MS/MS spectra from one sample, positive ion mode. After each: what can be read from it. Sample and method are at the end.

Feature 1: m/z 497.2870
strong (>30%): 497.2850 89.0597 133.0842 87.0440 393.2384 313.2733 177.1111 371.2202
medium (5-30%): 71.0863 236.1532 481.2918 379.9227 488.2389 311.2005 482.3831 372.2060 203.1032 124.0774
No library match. No formula scored well. Low-mass fragments fit 89.0597 C4H9O2+, 87.0440 C4H7O2+. It comes off at 606 s.

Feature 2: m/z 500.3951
strong (>30%): 58.0655 [C3H8N+] 59.0729 57.0346 69.0695 [C5H9+] 55.0547 [C4H7+] 73.0287 [C3H5O2+] 70.0653 [C4H8N+] 86.0978 211.1327 [C12H19O3+] 236.1476 79.0542 [C6H7+] 231.1021 [C14H15O3+]
medium (5-30%): 125.0942 296.0920 144.0784 162.1134 [C7H16NO3+] 144.1022 [C7H14NO2+] 123.1430
Tentative composition C28H54NO6+. Confidence 0.64. It comes off at 605 s.

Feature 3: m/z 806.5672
strong (>30%): 146.9810 [C2H5NaO4P+] 623.4998 86.0968 [C5H12N+]
medium (5-30%): 624.5077 [C35H72NNaO4P+ (loss of C9H10O4)] 601.5198 [C39H69O4+] 602.5245 625.5059 747.4916 [C41H73NaO8P+ (loss of C3H9N)] 95.0836 748.4955 749.5004
weak (<5%): 184.0745 71.0726 83.0859 121.0996 147.9841 60.0439 806.5742 [C44H82NNaO8P+ precursor]
Ion C44H82NNaO8P+, likely [M+Na]+ of C44H82NO8P; structure open. Confidence 0.80. It comes off at 606 s.

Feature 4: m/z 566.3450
strong (>30%): 433.3061 [C28H42NaO2+ (loss of C4H7NO4)] 156.0258 [C4H7NNaO4+] 89.0601 103.0392 [C4H7O3+] 69.0700 [C5H9+]
medium (5-30%): 70.0653 [C4H8N+] 87.0440 [C4H7O2+] 161.0957 [C11H13O+] 192.1471 86.0975 363.0676 85.1027 59.0489 [C3H7O+] 201.1597 489.1656 131.0831 109.0994 57.0688
Tentative composition C32H49NNaO6+. This ion alone may not settle the call. Confidence 0.79. It comes off at 610 s.

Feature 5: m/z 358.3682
strong (>30%): 70.0650 [C4H8N+] 57.0707 [C4H9+] 55.0551 [C4H7+] 58.0659 [C3H8N+] 156.0808 54.0355
medium (5-30%): 143.0737 103.0564 204.8580 250.1314 193.1034 88.0754 [C4H10NO+] 192.0886 318.1210 93.0714 77.0393 85.1001 165.1405
Ion C22H48NO2+, likely [M+H]+ of C22H47NO2; structure open. Confidence 0.71. It comes off at 604 s.
Candidates, with the chance of each: 23% Stearyldiethanolamine, CCCCCCCCCCCCCCCCCCN(CCO)CCO as [M+H]+; 4% Butyl stearate, CCCCCCCCCCCCCCCCCC(=O)OCCCC as [M+NH4]+; 3% dodecyl decanoate, CCCCCCCCCCCCOC(=O)CCCCCCCCC as [M+NH4]+; 70% something else

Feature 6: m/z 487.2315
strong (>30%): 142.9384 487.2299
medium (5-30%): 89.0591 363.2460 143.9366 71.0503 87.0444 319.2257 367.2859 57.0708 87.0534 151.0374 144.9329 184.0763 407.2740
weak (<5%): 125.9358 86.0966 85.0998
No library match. No formula scored well. Low-mass fragments fit 89.0591 C4H9O2+, 87.0444 C4H7O2+. It comes off at 614 s.

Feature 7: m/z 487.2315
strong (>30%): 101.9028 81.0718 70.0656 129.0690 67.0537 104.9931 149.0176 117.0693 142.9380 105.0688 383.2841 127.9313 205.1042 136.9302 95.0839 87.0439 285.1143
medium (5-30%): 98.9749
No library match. No formula scored well. Low-mass fragments fit 117.0693 C9H9+, 87.0439 C4H7O2+, 70.0656 C4H8N+, 67.0537 C5H7+. It comes off at 616 s.

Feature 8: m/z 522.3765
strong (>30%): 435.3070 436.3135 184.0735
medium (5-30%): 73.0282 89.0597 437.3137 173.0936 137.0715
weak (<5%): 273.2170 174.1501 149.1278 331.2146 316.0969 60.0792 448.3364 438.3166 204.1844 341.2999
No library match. No formula scored well. Low-mass fragments fit 137.0715 C7H9N2O+, 89.0597 C4H9O2+, 73.0282 C3H5O2+. It comes off at 616 s.

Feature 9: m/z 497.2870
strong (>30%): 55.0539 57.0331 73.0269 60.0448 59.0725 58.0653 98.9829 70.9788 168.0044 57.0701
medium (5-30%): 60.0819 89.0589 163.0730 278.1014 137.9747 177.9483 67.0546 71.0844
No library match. No formula scored well. Low-mass fragments fit 67.0546 C5H7+, 60.0448 C2H6NO+, 58.0653 C3H8N+, 57.0701 C4H9+, 57.0331 C3H5O+, 55.0539 C4H7+. It comes off at 606 s.

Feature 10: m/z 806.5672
strong (>30%): 806.5667 [C44H82NNaO8P+ precursor]
medium (5-30%): 747.4939 [C41H73NaO8P+ (loss of C3H9N)] 623.4999 748.4951 146.9827 [C2H5NaO4P+]
weak (<5%): 86.0963 [C5H12N+] 272.2599 624.5039 601.5148 [C37H70NaO4+] 89.0591 504.3465 [C26H51NO6P+] 575.4973 792.5303 60.0441 [C2H6NO+] 105.0716 601.4363 [C35H63NaO4P+] 124.0818 450.0038
Tentative composition C44H82NNaO8P+. Likely class: Glycerophospholipids. Confidence 0.74. It comes off at 603 s.

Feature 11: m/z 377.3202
strong (>30%): 69.0700 [C5H9+] 55.0541 [C4H7+] 81.0697 [C6H9+]
medium (5-30%): 155.0851 [C12H11+] 95.0841 57.0703 [C4H9+] 107.0842 165.0676 142.0793 97.1002 [C7H13+] 209.1299 145.1001 143.0868 158.1018 196.1222 207.1168 [C16H15+ (loss of C12H26)] 115.0543 [C9H7+] 117.0703 [C9H9+]
Tentative composition C28H41+. Confidence 0.82. It comes off at 612 s.

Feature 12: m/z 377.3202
strong (>30%): 69.0700 [C5H9+]
medium (5-30%): 57.0704 [C4H9+] 157.1011 [C12H13+] 67.0545 [C5H7+] 84.0882 209.1346 81.0707 [C6H9+] 72.0447 121.1012 [C9H13+] 89.0589 109.0992 184.0699 297.2224 145.1016 [C11H13+] 83.0856 [C6H11+] 111.0914 95.0833 55.0540 [C4H7+]
Tentative composition C28H41+. Confidence 0.63. It comes off at 612 s.

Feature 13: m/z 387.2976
strong (>30%): 81.0707 [C6H9+] 51.0238 [C4H3+] 221.1325 153.0685 89.0609
medium (5-30%): 93.0687 118.9183 57.0730 220.0838
weak (<5%): 191.0689 81.0911
Tentative composition C22H40N2NaO2+. This ion alone may not settle the call. Confidence 0.83. It comes off at 611 s.

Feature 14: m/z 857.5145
strong (>30%): 283.0197 [C6H13NaO9P+] 67.0543 [C5H7+] 57.0700 [C4H9+]
medium (5-30%): 203.0521 [C6H12NaO6+] 71.0852 [C5H11+] 85.1012 [C6H13+] 69.0700 [C5H9+] 265.0065 576.5034 95.0856 [C7H11+] 284.0192 147.1159 [C11H15+] 696.4221 133.0991 86.1046 285.0211 184.0734 70.0735
Ion C43H79NaO13P+, likely [M+Na]+ of C43H79O13P; structure open. Confidence 0.75. It comes off at 615 s.

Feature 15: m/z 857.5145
strong (>30%): 857.5134 [C43H79NaO13P+ precursor] 283.0211
medium (5-30%): 575.5045 [C37H67O4+] 57.0709
weak (<5%): 89.0591 [C4H9O2+] 415.2187 598.4848 541.2101 597.4868 522.3785 567.2404 601.5240 669.3459 379.1793 284.0196 778.9627 137.1311 313.2731 [C19H37O3+]
Ion C43H79NaO13P+, likely [M+Na]+ of C43H79O13P; structure open. Confidence 0.75. It comes off at 615 s.

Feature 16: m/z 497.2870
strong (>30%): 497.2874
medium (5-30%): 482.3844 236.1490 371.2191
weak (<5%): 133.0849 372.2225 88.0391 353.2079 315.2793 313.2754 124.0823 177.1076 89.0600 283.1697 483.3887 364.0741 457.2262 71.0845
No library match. No formula scored well. Low-mass fragments fit 89.0600 C4H9O2+, 88.0391 C3H6NO2+. It comes off at 602 s.

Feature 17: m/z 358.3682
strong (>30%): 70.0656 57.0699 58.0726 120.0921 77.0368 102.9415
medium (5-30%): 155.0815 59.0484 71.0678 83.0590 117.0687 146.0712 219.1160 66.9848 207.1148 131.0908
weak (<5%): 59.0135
Ion formula C22H48NO2+; adduct and structure open. It comes off at 606 s.

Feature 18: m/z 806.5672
strong (>30%): 806.5680 [C44H82NNaO8P+ precursor]
medium (5-30%): 747.4946 [C41H73NaO8P+ (loss of C3H9N)] 623.4982 146.9827 [C2H5NaO4P+] 86.0958 [C5H12N+]
weak (<5%): 624.5065 601.5206 [C39H69O4+] 748.5031 [C41H74NaO8P+•] 548.5053 291.1959 [C18H27O3+] 587.7734 749.4958 [C40H73NNaO8P+•] 125.0005 504.3463 [C26H51NO6P+] 549.5101 577.5161 [C35H70NaO4+] 548.5333 55.0536 [C4H7+]
Tentative composition C44H82NNaO8P+. Confidence 0.74. It comes off at 609 s.

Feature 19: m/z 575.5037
strong (>30%): 575.5038 [C37H67O4+ precursor]
medium (5-30%): 95.0852 [C7H11+] 239.2375 [C16H31O+] 109.1012 [C8H13+] 71.0858 [C5H11+] 67.0540 [C5H7+] 81.0698 [C6H9+] 57.0706 [C4H9+] 83.0854 [C6H11+]
weak (<5%): 263.2366 [C18H31O+] 85.1008 [C6H13+] 121.0998 123.1162 [C9H15+] 119.0852 [C9H11+] 69.0698 [C5H9+] 135.1176 [C10H15+] 55.0543 [C4H7+] 245.2268 [C18H29+]
Ion C37H67O4+, likely [M+H-H2O]+ of C37H68O5; structure open. Confidence 0.79. It comes off at 609 s.

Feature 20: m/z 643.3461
strong (>30%): 89.0601 311.1130 [C15H19O7+] 58.0651 57.0703 [C4H9+] 73.0280 [C3H5O2+] 203.0541 [C8H11O6+] 355.2259 [C23H31O3+] 118.1214 87.0437 [C4H7O2+]
medium (5-30%): 73.0874 232.1525 183.1474 81.0307 [C3H6NaO+] 209.1090 356.2960 312.1123 99.0416 [C3H8NaO2+] 135.1168 [C10H15+]
Tentative composition C34H52NaO10+. Confidence 0.66. It comes off at 618 s.

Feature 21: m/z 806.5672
strong (>30%): 146.9814 [C2H5NaO4P+] 86.0966 [C5H12N+] 67.0546 [C5H7+]
medium (5-30%): 109.1005 [C8H13+] 95.0855 [C7H11+] 81.0695 [C6H9+] 83.0855 [C6H11+] 55.0552 [C4H7+] 69.0699 [C5H9+] 57.0708 [C4H9+] 135.1170 [C10H15+] 93.0688 71.0858 [C5H11+] 84.0804 [C5H10N+] 96.0899 151.1476 [C11H19+] 79.0536 [C6H7+] 97.1013 [C7H13+]
Ion C44H82NNaO8P+, likely [M+Na]+ of C44H82NO8P; structure open. Likely class: Glycerophospholipids. Confidence 0.77. It comes off at 609 s.

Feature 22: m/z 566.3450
strong (>30%): 69.0693 [C5H9+] 133.1012 [C10H13+] 83.0852 [C6H11+]
medium (5-30%): 254.8687 67.0523 55.0183 [C3H3O+] 55.0549 [C4H7+] 86.0973 [C5H12N+] 79.0529 225.1600 81.0684 243.1283 155.0826 93.0707 [C7H9+] 515.2552 269.2177 145.1016 [C11H13+]
weak (<5%): 145.0639
Tentative composition C32H49NNaO6+. This ion alone may not settle the call. Confidence 0.81. It comes off at 610 s.

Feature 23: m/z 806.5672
strong (>30%): 146.9818 [C2H5NaO4P+] 86.0968 [C5H12N+] 95.0853 [C7H11+]
medium (5-30%): 69.0704 [C5H9+] 81.0697 [C6H9+] 67.0546 [C5H7+] 83.0858 [C6H11+] 71.0729 87.0997 55.0551 [C4H7+] 121.1013 [C9H13+] 147.9857 109.1010 [C8H13+] 97.1026 71.0838 124.9985 111.1168 [C8H15+] 56.0568
Ion C44H82NNaO8P+, likely [M+Na]+ of C44H82NO8P; structure open. Likely class: Glycerophospholipids. Confidence 0.75. It comes off at 603 s.

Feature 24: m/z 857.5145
strong (>30%): 857.5117 [C43H79NaO13P+ precursor] 283.0183 [C6H13NaO9P+]
medium (5-30%): 575.5060
weak (<5%): 597.4875 [C39H65O4+] 161.1062 284.0249 644.7161 652.3645 421.1821 576.5143 277.2161 [C18H29O2+] 724.2960 780.3192 599.4879 [C35H67O7+] 568.3500 266.1660 59.0509 415.2200
Ion C43H79NaO13P+, likely [M+Na]+ of C43H79O13P; structure open. Likely class: Glycerophospholipids. Confidence 0.75. It comes off at 608 s.

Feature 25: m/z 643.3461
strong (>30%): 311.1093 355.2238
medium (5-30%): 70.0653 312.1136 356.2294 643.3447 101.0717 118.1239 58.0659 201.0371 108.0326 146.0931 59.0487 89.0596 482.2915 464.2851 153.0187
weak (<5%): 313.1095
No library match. No formula scored well. Low-mass fragments fit 89.0596 C4H9O2+, 70.0653 C4H8N+, 59.0487 C3H7O+. It comes off at 605 s.

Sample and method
Organism: Tolypocladium inflatum
MS platform: 6545 Q-TOF LC/MS
Preparation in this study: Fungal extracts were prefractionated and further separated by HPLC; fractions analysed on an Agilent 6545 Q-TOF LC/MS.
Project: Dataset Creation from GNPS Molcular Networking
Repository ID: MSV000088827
